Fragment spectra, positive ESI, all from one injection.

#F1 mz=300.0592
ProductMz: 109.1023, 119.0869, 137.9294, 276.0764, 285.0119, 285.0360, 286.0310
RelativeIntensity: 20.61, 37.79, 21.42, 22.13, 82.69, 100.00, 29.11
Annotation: Reads as siloxane background ion. It comes off at 0.5 min.

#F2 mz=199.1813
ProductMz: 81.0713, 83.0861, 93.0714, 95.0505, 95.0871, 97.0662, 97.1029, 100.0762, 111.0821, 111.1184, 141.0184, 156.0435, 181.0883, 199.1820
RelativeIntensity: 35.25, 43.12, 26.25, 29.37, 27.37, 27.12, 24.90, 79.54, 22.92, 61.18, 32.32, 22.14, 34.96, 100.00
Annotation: Ion formula probably C11H23N2O+. This ion alone may not settle the call. Some main peaks are unassigned, so the spectrum may be mixed. It comes off at 0.4 min.

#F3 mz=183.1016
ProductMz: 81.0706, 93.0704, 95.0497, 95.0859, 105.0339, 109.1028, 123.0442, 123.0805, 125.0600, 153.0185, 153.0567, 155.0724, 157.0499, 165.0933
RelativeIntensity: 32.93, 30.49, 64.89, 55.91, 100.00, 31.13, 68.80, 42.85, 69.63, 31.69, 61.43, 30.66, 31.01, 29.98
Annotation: Ion C10H15O3+, likely [M+H]+ of C10H14O3; structure open. It comes off at 0.3 min.
Annotated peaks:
m/z 125.0600 C7H9O2+ loss of C3H6O
m/z 123.0805 C8H11O+ loss of C2H4O2
m/z 123.0442 C7H7O2+ loss of C3H8O
m/z 105.0339 C7H5O+ loss of C3H10O2
m/z 95.0859 C7H11+ loss of C3H4O3
m/z 95.0497 C6H7O+ loss of C4H8O2
m/z 93.0704 C7H9+ loss of C3H6O3
m/z 81.0706 C6H9+

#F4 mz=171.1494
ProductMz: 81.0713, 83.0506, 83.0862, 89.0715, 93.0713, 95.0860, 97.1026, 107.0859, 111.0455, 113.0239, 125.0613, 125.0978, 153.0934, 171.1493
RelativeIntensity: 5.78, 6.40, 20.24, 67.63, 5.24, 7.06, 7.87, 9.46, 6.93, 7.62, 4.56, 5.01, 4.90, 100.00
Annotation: Ion C9H19N2O+, likely [M+H]+ of C9H18N2O; structure open. It comes off at 0.3 min.
Candidates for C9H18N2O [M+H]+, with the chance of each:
3-Cyclohexyl-1,1-dimethylurea, CN(C)C(=O)NC1CCCCC1, p=24%
1-Cyclohexyl-3-ethylurea, CCNC(=O)NC1CCCCC1, p=5%
something else, p=71%
Annotated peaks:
m/z 171.1493 precursor
m/z 107.0859 C8H11+ loss of CH8N2O
m/z 95.0860 C7H11+ loss of C2H8N2O
m/z 89.0715 C3H9N2O+ loss of C6H10
m/z 83.0862 C6H11+ loss of C3H8N2O

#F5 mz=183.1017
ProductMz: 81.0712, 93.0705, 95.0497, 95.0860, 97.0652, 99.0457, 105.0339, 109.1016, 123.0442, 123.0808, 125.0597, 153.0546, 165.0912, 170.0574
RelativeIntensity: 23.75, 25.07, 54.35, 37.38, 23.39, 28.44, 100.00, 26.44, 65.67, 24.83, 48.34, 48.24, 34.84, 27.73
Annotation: Ion C10H15O3+, likely [M+H]+ of C10H14O3; structure open. It comes off at 0.4 min.
Annotated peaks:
m/z 165.0912 C10H13O2+ loss of H2O
m/z 153.0546 C8H9O3+ loss of C2H6
m/z 125.0597 C7H9O2+ loss of C3H6O
m/z 123.0808 C8H11O+ loss of C2H4O2
m/z 123.0442 C7H7O2+ loss of C3H8O
m/z 109.1016 C8H13+ loss of C2H2O3
m/z 105.0339 C7H5O+ loss of C3H10O2
m/z 97.0652 C6H9O+ loss of C4H6O2
m/z 95.0860 C7H11+ loss of C3H4O3
m/z 95.0497 C6H7O+ loss of C4H8O2
m/z 93.0705 C7H9+ loss of C3H6O3

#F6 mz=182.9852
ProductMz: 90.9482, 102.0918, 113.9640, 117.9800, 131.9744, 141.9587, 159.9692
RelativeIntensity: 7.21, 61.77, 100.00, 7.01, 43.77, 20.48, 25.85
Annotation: Probably not a sample metabolite as such: iron adduct ion, FeC5H7N2O2+. It comes off at 0.6 min.

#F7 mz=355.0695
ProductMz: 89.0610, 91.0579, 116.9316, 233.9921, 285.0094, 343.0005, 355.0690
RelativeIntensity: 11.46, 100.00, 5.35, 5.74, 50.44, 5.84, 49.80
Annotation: Reads as siloxane background ion. This scan alone may not settle the call. It comes off at 0.4 min.

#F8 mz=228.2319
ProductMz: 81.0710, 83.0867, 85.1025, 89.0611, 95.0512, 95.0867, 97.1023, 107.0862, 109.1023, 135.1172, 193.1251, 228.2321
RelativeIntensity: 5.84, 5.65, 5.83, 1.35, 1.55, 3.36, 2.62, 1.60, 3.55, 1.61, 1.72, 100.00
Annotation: Ion formula probably C14H30NO+. It comes off at 0.4 min.
Annotated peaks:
m/z 228.2321 precursor
m/z 109.1023 C8H13+
m/z 107.0862 C8H11+
m/z 97.1023 C7H13+
m/z 95.0867 C7H11+
m/z 83.0867 C6H11+
m/z 81.0710 C6H9+

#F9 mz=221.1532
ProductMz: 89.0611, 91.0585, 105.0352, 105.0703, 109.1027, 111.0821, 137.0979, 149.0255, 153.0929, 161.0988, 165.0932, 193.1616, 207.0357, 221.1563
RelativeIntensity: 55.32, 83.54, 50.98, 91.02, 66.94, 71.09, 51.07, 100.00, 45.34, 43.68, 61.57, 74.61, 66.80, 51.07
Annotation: Possibly a dimer of the ion at 111.0821. By mass alone: 105.0703 C8H9+. It comes off at 0.4 min.

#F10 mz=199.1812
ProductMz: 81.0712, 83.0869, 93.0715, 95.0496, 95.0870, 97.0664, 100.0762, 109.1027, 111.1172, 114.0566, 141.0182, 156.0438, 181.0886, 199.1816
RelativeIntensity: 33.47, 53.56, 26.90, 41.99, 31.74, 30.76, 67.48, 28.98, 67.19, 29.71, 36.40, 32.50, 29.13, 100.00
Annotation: Ion formula probably C11H23N2O+. This ion alone may not settle the call. It comes off at 0.3 min.

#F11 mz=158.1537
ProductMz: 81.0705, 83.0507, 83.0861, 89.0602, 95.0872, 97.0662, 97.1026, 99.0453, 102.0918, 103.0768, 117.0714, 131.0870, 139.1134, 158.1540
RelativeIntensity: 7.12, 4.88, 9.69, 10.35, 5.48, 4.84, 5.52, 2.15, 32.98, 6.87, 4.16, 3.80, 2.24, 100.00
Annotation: Ion C9H20NO+, likely [M+H]+ of C9H19NO; structure open. It comes off at 0.4 min.
Annotated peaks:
m/z 158.1540 precursor
m/z 102.0918 C5H12NO+ loss of C4H8
m/z 83.0861 C6H11+ loss of C3H9NO
m/z 81.0705 C6H9+ loss of C3H11NO

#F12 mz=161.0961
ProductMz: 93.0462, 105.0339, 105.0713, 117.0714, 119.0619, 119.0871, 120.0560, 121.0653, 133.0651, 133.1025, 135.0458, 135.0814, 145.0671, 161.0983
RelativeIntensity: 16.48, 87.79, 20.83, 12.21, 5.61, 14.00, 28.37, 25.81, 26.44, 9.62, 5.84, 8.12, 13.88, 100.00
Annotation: Losses from the precursor: CO to 133.1025, C2H4 to 133.0651, C4H8 to 105.0339. By mass alone: 135.0814 C9H11O+, 133.1025 C10H13+, 121.0653 C8H9O+, 120.0560 C6H6N3+. It comes off at 0.4 min.

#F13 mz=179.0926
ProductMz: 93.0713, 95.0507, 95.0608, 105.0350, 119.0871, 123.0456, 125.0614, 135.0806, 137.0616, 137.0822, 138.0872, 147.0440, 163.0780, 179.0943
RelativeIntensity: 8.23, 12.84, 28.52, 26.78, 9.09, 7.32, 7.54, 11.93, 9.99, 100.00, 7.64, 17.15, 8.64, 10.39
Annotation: Ion formula probably C8H11N4O+. This scan alone may not settle the call. It comes off at 0.3 min.
Annotated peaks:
m/z 179.0943 precursor
m/z 147.0440 C7H5N3O+•
m/z 137.0822 C6H9N4+ loss of C2H2O
m/z 95.0608 C5H7N2+ loss of C3H4N2O

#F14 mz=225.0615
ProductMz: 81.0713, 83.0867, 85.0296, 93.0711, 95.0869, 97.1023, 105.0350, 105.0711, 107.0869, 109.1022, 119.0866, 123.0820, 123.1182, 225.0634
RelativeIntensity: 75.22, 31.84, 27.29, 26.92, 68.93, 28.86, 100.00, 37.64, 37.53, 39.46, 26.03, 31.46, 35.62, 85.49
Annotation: Unknown. It comes off at 0.4 min.

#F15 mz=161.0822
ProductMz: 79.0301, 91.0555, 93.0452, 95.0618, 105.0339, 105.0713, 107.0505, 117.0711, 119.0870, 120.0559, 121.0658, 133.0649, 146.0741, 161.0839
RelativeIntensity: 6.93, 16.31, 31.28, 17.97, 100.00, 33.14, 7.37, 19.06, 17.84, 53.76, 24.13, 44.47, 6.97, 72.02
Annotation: Ion formula probably C8H9N4+. It comes off at 0.3 min.

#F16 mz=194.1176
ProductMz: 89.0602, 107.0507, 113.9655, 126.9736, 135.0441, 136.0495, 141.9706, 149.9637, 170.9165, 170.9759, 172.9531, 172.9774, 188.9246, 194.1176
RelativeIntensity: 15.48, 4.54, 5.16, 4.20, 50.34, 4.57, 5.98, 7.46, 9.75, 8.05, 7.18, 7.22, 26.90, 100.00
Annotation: Composition C11H16NO2+; not identified further. It comes off at 0.5 min.

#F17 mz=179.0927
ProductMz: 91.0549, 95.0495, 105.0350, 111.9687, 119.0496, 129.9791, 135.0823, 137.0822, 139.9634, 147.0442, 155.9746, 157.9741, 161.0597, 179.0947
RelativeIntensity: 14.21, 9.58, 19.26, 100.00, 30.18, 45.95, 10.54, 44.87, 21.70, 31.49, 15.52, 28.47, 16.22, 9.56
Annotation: Ion formula probably C8H11N4O+. This scan alone may not settle the call. Some main peaks are unassigned, so the spectrum may be mixed. It comes off at 0.5 min.

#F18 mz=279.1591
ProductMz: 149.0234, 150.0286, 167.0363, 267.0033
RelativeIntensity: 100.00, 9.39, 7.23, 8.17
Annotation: [M+H]+ of C16H22O4; a weak lead is Dibutyl phthalate, CCCCOC(=O)c1ccccc1C(=O)OCCCC or something close to it. Class: Benzene and substituted derivatives. This scan alone may not settle the call. It comes off at 0.3 min.
Candidates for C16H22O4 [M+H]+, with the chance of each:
Dibutyl phthalate, CCCCOC(=O)c1ccccc1C(=O)OCCCC, p=58%
Diisobutyl phthalate, CC(C)COC(=O)c1ccccc1C(=O)OCC(C)C, p=10%
something else, p=32%
Annotated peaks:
m/z 149.0234 C8H5O3+

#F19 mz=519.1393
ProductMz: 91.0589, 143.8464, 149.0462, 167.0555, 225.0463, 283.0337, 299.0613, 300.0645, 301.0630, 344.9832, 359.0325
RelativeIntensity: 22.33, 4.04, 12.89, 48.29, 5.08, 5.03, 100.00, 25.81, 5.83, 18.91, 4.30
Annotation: Reads as siloxane background ion. It comes off at 0.3 min.

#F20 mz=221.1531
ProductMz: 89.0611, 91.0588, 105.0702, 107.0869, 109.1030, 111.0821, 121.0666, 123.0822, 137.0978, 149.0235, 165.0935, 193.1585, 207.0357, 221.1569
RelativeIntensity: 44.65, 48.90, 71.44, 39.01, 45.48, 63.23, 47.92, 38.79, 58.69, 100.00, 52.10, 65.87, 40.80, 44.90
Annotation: Ion formula probably C14H21O2+. Some main peaks are unassigned, so the spectrum may be mixed. It comes off at 0.3 min.

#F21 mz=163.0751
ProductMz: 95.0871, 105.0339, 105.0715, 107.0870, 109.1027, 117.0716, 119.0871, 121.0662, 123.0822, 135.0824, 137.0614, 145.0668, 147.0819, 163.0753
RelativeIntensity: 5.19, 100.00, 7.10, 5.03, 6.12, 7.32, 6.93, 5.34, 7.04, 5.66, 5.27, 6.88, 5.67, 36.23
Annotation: Composition C10H11O2+; not identified further. This scan alone may not settle the call. It comes off at 0.5 min.
Candidates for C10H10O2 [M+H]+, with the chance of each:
Benzoylacetone, CC(=O)CC(=O)c1ccccc1, p=24%
Allyl benzoate, C=CCOC(=O)c1ccccc1, p=6%
something else, p=70%
Annotated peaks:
m/z 163.0753 precursor
m/z 105.0339 C7H5O+ loss of C3H6O

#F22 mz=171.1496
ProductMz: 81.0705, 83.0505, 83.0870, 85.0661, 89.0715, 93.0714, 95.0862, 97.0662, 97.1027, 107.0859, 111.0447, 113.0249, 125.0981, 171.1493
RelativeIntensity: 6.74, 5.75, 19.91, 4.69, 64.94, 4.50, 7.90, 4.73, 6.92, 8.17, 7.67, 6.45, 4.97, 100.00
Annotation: Ion C9H19N2O+, likely [M+H]+ of C9H18N2O; structure open. It comes off at 0.5 min.
Candidates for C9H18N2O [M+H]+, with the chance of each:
3-Cyclohexyl-1,1-dimethylurea, CN(C)C(=O)NC1CCCCC1, p=24%
1-Cyclohexyl-3-ethylurea, CCNC(=O)NC1CCCCC1, p=5%
something else, p=71%
Annotated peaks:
m/z 171.1493 precursor
m/z 107.0859 C8H11+ loss of CH8N2O
m/z 95.0862 C7H11+ loss of C2H8N2O
m/z 89.0715 C3H9N2O+ loss of C6H10
m/z 81.0705 C6H9+ loss of C3H10N2O

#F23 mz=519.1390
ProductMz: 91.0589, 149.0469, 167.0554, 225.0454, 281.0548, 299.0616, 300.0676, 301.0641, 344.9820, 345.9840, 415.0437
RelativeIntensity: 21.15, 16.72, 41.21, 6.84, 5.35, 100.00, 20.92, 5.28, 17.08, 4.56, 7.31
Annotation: Reads as siloxane background ion. It comes off at 0.4 min.

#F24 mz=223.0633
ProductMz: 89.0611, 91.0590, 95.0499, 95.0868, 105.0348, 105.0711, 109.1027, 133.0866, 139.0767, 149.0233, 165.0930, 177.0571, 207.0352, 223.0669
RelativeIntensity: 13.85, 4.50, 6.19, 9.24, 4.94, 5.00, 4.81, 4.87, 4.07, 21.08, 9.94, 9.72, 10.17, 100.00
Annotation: Reads as inorganic or metal-containing ion. This scan alone may not settle the call. It comes off at 0.4 min.

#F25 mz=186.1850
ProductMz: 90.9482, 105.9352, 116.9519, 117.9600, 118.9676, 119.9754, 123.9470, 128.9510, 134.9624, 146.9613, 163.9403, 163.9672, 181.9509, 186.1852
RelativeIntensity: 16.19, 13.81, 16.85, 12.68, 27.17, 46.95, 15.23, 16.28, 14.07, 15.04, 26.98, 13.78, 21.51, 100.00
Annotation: Reads as inorganic or metal-containing ion. It comes off at 0.5 min.

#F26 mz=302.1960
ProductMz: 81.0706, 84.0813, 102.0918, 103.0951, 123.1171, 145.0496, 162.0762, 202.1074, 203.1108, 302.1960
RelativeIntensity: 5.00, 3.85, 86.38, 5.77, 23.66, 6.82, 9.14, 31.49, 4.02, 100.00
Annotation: [M+H]+ of C15H27NO5; a weak lead is CC1(C)CC(OC(=O)CCC(=O)O)CC(C)(C)N1CCO or something close to it. It comes off at 0.6 min.
Candidates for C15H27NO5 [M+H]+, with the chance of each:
CC1(C)CC(O)CC(C)(C)N1CCOC(=O)CCC(=O)O, p=30%
CC1(C)CC(OC(=O)CCC(=O)O)CC(C)(C)N1CCO, p=30%
something else, p=40%
Annotated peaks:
m/z 302.1960 precursor
m/z 202.1074 C9H16NO4+
m/z 162.0762 C6H12NO4+
m/z 145.0496 C6H9O4+
m/z 102.0918 C5H12NO+
m/z 84.0813 C5H10N+
m/z 81.0706 C6H9+

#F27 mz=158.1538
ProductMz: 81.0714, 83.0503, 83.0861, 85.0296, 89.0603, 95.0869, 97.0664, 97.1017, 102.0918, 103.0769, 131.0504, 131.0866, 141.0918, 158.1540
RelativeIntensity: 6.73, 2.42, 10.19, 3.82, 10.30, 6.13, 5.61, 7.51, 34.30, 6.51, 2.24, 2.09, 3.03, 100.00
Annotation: Ion C9H20NO+, likely [M+H]+ of C9H19NO; structure open. It comes off at 0.3 min.
Annotated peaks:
m/z 158.1540 precursor
m/z 102.0918 C5H12NO+ loss of C4H8
m/z 97.1017 C7H13+ loss of C2H7NO
m/z 83.0861 C6H11+ loss of C3H9NO
m/z 83.0503 C5H7O+ loss of C4H13N

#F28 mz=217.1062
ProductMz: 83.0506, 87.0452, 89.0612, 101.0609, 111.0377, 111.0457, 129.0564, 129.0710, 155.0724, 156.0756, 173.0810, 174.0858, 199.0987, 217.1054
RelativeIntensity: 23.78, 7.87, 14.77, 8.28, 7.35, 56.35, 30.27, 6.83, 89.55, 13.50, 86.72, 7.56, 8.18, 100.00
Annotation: By mass alone: 129.0710 C10H9+, 87.0452 C4H7O2+. It comes off at 0.5 min.

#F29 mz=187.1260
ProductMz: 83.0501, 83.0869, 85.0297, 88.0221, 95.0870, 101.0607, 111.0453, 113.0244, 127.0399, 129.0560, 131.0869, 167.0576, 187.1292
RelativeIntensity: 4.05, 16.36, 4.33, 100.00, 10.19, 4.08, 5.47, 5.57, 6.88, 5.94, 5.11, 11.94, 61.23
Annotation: Not annotated. It comes off at 0.4 min.

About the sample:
Listed for the study as a whole: Homo sapiens, environmental samples
Mass spectrometer: Orbitrap (Q-Exactive)
Study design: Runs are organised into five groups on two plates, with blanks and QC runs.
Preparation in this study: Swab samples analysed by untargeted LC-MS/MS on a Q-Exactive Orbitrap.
Material: swab
